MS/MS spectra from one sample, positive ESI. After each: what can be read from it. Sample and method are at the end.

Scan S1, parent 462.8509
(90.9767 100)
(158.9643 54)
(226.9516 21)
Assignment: Likely salt cluster ion: C4H8O10Cl2Na6K+. Retention 345 s.

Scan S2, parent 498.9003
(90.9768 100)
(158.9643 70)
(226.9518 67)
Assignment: Likely salt cluster ion: C7H3O10F6Na6+. Retention 346 s.

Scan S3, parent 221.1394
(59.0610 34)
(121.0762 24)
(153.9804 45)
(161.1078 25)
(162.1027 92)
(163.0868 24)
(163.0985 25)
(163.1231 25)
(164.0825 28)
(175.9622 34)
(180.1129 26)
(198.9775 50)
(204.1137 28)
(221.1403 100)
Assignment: Tentative composition C11H17N4O+. Another ion of the same compound would help confirm this. Retention 348 s.
Peak assignments: 59.0610 C2H7N2+; 121.0762 C7H9N2+; 161.1078 C10H13N2+; 162.1027 C9H12N3+; 163.0868 C9H11N2O+; 163.0985 C8H11N4+; 163.1231 C10H15N2+; 164.0825 C8H10N3O+; 180.1129 C9H14N3O+; 204.1137 C11H14N3O+; 221.1403 C11H17N4O+ precursor

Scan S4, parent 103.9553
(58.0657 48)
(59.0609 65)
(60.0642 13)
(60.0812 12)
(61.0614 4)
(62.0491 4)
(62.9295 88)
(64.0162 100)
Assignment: Unassigned. Retention 350 s.

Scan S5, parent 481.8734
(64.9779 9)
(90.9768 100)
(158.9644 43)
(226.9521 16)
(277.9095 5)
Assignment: Reads as inorganic or metal-containing ion. Retention 350 s.

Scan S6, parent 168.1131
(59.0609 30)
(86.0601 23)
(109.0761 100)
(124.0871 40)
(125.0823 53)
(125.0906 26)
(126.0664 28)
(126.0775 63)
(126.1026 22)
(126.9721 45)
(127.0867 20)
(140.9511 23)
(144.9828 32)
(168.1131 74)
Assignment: Likely formula C8H13N3O ([M+H]+, ion C8H14N3O+). Retention 353 s.
Peak assignments: 59.0609 C2H7N2+; 86.0601 C4H8NO+; 109.0761 C6H9N2+; 124.0871 C6H10N3+; 126.0664 C5H8N3O+; 126.1026 C6H12N3+; 127.0867 C6H11N2O+; 168.1131 C8H14N3O+ precursor
Possible structures for C8H13N3O [M+H]+ (probability): CC(=O)N(C)CCc1c[nH]cn1 (in silico) 0.20; other 0.80

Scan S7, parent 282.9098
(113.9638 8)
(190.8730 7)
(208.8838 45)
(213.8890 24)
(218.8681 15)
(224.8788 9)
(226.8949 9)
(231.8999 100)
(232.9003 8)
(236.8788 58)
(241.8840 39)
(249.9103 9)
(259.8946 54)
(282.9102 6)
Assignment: Reads as inorganic or metal-containing ion. Retention 355 s.

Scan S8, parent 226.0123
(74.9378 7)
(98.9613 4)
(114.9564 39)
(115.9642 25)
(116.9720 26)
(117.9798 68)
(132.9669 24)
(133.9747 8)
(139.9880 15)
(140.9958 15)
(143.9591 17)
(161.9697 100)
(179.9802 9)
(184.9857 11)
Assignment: Reads as inorganic or metal-containing ion. Retention 356 s.

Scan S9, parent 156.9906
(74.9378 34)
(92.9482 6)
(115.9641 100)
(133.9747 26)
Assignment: Reads as inorganic or metal-containing ion. Retention 358 s.

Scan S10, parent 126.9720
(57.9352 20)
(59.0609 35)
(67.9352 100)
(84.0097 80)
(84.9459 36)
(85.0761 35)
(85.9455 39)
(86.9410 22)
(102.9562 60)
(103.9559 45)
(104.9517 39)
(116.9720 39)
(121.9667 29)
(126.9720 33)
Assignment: Unassigned. Retention 358 s.

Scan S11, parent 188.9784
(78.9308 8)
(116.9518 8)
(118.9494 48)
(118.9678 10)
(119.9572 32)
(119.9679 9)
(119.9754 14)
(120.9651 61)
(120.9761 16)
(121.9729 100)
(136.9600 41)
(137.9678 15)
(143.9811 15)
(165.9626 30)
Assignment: Reads as inorganic or metal-containing ion. Retention 359 s.

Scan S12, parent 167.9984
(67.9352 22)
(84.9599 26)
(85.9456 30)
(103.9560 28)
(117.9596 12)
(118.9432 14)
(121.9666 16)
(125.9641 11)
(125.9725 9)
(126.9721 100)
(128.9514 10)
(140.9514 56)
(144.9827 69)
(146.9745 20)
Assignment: Reads as inorganic or metal-containing ion. Retention 360 s.

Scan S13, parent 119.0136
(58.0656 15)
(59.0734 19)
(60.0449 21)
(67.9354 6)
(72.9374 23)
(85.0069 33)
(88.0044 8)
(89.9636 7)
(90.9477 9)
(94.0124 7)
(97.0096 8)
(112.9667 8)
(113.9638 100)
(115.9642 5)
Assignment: No annotation. Retention 363 s.

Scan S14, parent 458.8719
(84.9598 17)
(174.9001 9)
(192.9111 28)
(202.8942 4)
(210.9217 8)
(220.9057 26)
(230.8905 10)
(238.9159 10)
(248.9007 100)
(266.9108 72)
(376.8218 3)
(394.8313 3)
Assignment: Reads as inorganic or metal-containing ion. Retention 379 s.

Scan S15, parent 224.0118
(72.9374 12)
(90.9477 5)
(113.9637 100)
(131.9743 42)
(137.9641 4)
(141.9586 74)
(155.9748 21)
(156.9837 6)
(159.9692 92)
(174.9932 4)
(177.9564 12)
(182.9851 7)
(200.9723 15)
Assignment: Reads as inorganic or metal-containing ion. Retention 379 s.

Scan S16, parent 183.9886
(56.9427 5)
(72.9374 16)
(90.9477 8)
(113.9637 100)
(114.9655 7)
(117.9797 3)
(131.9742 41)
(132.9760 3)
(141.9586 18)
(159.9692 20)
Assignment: Reads as inorganic or metal-containing ion. Retention 384 s.

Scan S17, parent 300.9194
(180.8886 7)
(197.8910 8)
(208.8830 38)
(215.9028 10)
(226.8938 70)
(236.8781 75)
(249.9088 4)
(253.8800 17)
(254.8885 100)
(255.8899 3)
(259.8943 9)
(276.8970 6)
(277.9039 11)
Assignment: Reads as inorganic or metal-containing ion. Retention 385 s.

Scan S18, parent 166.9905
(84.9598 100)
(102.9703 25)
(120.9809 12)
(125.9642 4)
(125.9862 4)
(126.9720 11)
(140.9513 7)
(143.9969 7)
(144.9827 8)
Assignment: Reads as inorganic or metal-containing ion. Retention 385 s.

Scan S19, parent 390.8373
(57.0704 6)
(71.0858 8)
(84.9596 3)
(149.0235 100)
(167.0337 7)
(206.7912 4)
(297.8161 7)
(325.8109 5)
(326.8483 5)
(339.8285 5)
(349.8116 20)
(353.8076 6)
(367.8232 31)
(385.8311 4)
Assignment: By mass alone: 71.0858 C5H11+, 57.0704 C4H9+. Retention 386 s.

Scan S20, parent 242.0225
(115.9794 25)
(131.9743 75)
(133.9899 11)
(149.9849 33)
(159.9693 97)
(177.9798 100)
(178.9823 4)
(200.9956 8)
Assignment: Reads as inorganic or metal-containing ion. Retention 390 s.

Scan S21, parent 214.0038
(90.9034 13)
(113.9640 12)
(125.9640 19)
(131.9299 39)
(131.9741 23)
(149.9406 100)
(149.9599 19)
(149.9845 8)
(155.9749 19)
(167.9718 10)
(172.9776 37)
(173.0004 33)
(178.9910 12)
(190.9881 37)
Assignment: Reads as inorganic or metal-containing ion. Retention 395 s.

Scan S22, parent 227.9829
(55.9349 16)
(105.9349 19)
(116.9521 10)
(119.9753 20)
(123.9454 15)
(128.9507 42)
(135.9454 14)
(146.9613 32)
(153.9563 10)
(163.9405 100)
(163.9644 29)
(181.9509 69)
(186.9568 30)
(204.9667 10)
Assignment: Reads as inorganic or metal-containing ion. Retention 396 s.

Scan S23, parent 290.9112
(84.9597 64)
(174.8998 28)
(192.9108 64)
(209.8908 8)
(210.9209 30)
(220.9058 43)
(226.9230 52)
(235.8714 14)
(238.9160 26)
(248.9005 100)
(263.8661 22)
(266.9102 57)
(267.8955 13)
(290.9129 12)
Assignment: Reads as inorganic or metal-containing ion. Retention 397 s.

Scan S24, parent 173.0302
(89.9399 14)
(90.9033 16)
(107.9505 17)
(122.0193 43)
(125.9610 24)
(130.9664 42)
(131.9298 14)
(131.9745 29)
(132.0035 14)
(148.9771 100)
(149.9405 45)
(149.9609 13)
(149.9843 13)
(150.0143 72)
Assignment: Reads as inorganic or metal-containing ion. Retention 401 s.

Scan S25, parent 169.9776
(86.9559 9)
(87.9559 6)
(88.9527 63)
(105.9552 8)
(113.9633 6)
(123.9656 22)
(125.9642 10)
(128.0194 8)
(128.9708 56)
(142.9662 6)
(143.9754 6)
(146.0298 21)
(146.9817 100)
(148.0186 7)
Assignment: Reads as inorganic or metal-containing ion. Retention 405 s.

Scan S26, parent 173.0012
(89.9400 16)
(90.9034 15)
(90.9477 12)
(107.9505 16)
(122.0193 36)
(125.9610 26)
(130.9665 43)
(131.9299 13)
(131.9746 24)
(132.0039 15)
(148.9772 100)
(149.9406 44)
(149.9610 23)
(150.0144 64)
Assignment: Reads as inorganic or metal-containing ion. Retention 409 s.

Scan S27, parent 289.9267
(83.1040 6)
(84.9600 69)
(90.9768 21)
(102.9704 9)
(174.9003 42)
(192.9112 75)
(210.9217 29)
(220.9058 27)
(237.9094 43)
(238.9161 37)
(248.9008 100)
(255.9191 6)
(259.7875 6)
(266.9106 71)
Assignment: Reads as inorganic or metal-containing ion. Retention 426 s.

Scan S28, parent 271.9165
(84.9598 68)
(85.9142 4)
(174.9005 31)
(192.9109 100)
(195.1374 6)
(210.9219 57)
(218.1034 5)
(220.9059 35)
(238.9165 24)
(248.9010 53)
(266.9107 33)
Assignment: Reads as inorganic or metal-containing ion. Retention 427 s.

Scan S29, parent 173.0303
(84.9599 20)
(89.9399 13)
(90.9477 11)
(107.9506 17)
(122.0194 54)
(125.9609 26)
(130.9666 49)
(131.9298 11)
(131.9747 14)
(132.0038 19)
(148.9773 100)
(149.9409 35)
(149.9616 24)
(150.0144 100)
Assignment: Reads as inorganic or metal-containing ion. Retention 434 s.

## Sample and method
Organism: Rattus norvegicus
Mass spectrometer: maXis
Study design: Fecal metabolomics of male F344 rats fed a control diet or a prebiotic Test diet, sampled at postnatal days 70 and 91. Some rats were exposed to inescapable tail shock stress before the second sampling. The study asks whether diet and stress change the fecal metabolome.
Sample: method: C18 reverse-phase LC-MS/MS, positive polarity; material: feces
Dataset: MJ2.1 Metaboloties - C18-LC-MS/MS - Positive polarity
